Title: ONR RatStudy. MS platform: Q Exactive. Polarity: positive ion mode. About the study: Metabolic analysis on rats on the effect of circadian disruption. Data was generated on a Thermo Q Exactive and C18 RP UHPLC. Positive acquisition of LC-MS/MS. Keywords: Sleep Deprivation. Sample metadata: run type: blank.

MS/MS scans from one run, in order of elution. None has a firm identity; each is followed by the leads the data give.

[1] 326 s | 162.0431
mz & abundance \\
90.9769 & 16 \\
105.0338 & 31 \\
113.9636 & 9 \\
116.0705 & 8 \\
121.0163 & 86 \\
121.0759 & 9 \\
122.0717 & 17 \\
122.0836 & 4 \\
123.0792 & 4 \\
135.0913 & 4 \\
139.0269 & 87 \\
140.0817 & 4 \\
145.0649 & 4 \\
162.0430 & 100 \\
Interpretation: Likely calcium adduct ion: CaC2H10N4O2+.

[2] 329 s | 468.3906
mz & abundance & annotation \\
80.9479 & 5 &  \\
85.1015 & 16 & C6H13+ \\
89.0599 & 100 &  \\
90.9768 & 5 &  \\
128.9540 & 5 &  \\
133.0860 & 67 &  \\
177.1129 & 14 &  \\
283.1747 & 27 & C12H27O7+ \\
447.3467 & 4 &  \\
451.3632 & 18 & C24H51O7+ (loss of NH3) \\
452.3655 & 4 &  \\
Interpretation: Ion C24H54NO7+, likely [M+NH4]+ of C24H50O7; structure open. Class: Organooxygen compounds.
Chance of each structure for C24H50O7 [M+NH4]+: Hexaethylene glycol monododecyl ether, CCCCCCCCCCCCOCCOCCOCCOCCOCCOCCO: 0.20; CCCCCCCCCCC(C)OCCOCCOCCOCCOCCOCCO (in silico): 0.05; something else: 0.75

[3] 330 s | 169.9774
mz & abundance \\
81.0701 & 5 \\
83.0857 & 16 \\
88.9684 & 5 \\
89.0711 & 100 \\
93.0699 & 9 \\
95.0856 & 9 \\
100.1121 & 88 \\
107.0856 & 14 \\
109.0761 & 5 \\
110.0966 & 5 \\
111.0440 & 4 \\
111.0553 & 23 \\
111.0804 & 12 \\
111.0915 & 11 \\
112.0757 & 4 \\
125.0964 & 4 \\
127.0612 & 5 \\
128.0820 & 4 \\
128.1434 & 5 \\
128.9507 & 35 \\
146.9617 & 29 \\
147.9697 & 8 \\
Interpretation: No annotation.

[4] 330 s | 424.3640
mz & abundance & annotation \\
80.9479 & 5 &  \\
82.9450 & 7 &  \\
85.1014 & 16 & C6H13+ \\
89.0599 & 100 &  \\
90.9768 & 30 &  \\
107.0704 & 5 & C4H11O3+ \\
133.0860 & 70 &  \\
162.9983 & 26 &  \\
170.1544 & 5 & C10H20NO+ \\
177.1127 & 12 &  \\
184.8891 & 19 &  \\
195.1227 & 7 & C8H19O5+ \\
239.1489 & 43 & C10H23O6+ \\
282.2794 & 6 &  \\
365.1944 & 14 &  \\
407.3374 & 26 & C22H47O6+ (loss of NH3) \\
Interpretation: Likely Laureth-5, CCCCCCCCCCCCOCCOCCOCCOCCOCCO or a close isomer (C22H46O6, [M+NH4]+). Class: Organooxygen compounds.
Chance of each structure for C22H46O6 [M+NH4]+: Laureth-5, CCCCCCCCCCCCOCCOCCOCCOCCOCCO: 0.39; something else: 0.61

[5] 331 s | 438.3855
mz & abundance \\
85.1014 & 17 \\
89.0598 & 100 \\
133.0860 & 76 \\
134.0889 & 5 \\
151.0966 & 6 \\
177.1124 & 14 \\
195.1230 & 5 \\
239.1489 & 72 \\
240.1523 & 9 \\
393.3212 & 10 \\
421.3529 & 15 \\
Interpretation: No annotation.

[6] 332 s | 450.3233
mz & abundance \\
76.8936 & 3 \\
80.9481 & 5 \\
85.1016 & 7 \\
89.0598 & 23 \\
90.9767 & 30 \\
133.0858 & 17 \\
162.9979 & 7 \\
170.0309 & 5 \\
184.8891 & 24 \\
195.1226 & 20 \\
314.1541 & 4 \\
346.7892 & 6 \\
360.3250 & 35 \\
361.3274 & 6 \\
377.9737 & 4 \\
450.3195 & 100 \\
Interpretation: Not annotated.

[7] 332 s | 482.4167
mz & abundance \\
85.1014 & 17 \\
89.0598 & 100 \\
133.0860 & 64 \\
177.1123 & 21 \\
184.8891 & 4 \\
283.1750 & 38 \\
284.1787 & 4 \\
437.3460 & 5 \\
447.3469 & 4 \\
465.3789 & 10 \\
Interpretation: Unassigned.

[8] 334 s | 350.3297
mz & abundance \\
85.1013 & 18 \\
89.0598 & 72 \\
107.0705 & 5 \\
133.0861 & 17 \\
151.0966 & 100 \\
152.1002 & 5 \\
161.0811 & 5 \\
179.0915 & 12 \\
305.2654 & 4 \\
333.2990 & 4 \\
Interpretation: Unknown.
